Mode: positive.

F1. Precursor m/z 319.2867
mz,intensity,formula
52.9912,3,
57.0712,38,
69.0710,8,C5H9+
71.0834,4,
71.0866,22,C5H11+
81.9941,4,
85.1021,17,C6H13+
89.0607,100,
107.0712,6,C4H11O3+
126.8776,4,
133.0868,16,
151.0973,36,C6H15O4+ loss of C12H24
Result: [M+H]+ of C18H38O4; probably Triethylene Glycol Monododecyl Ether, CCCCCCCCCCCCOCCOCCOCCO or a near isomer. Likely class: Organooxygen compounds. (p = 0.76). RT 319 s.
Structure candidates for C18H38O4 [M+H]+, most likely first: 0.76 Triethylene Glycol Monododecyl Ether, CCCCCCCCCCCCOCCOCCOCCO; 0.24 not listed

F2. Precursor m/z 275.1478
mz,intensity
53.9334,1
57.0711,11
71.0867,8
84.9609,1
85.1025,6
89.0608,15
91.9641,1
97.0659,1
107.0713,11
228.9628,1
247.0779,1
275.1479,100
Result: Low-mass fragments fit 107.0713 C4H11O3+, 97.0659 C6H9O+, 89.0608 C4H9O2+, 71.0867 C5H11+. Formula: undetermined. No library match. RT 319 s.

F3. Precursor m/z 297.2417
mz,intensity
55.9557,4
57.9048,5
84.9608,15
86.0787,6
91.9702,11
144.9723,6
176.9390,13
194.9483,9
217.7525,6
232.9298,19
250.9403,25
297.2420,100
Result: Likely inorganic or metal-containing ion. A better scan would help confirm this. (p = 0.71). RT 320 s.

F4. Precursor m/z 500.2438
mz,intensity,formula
109.0658,13,C7H9O+
120.0821,2,
194.0548,2,
218.2011,1,
224.1059,3,
300.1361,2,
310.6845,2,
315.1611,4,
316.1692,6,
333.1729,5,
424.2270,100,
456.2537,6,C28H35NNaO3+ loss of CO2
492.5012,2,
500.2440,61,C29H35NNaO5+ (precursor)
Result: Ion formula probably C29H35NNaO5+. This ion alone may not settle the call. (p = 0.85). RT 320 s.

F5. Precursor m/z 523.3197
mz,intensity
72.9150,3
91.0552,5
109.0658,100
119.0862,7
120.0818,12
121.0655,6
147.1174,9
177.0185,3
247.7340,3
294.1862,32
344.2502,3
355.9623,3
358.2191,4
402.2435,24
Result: Low-mass fragments fit 147.1174 C11H15+, 121.0655 C8H9O+, 120.0818 C8H10N+, 119.0862 C9H11+, 109.0658 C7H9O+. Ranked ion formulas (unconfirmed): C28H47N2O5S+ (81% of fragment height). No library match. RT 320 s.

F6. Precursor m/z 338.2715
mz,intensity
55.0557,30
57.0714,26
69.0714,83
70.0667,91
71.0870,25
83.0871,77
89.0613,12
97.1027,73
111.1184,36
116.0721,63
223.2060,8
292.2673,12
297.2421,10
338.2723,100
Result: Neutral losses: CH2O2 to 292.2673. Formula: undetermined. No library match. RT 321 s.

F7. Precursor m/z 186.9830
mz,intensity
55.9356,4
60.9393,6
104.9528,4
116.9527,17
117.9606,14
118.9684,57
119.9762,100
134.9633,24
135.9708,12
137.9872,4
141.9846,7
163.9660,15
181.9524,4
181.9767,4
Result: Likely inorganic or metal-containing ion. (p = 0.80). RT 322 s.

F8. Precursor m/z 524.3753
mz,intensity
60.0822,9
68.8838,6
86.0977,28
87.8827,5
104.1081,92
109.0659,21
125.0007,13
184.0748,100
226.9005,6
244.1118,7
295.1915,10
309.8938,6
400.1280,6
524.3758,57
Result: Low-mass fragments fit 109.0659 C7H9O+, 104.1081 C5H14NO+, 86.0977 C5H12N+. Ranked ion formulas (unconfirmed): C33H50NO4+ (63% of fragment height). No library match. RT 322 s.

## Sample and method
Organism: Solanum tuberosum
MS platform: Orbitrap
This injection: extract: methanol with 1% acetic acid; material: tuber skin (periderm)
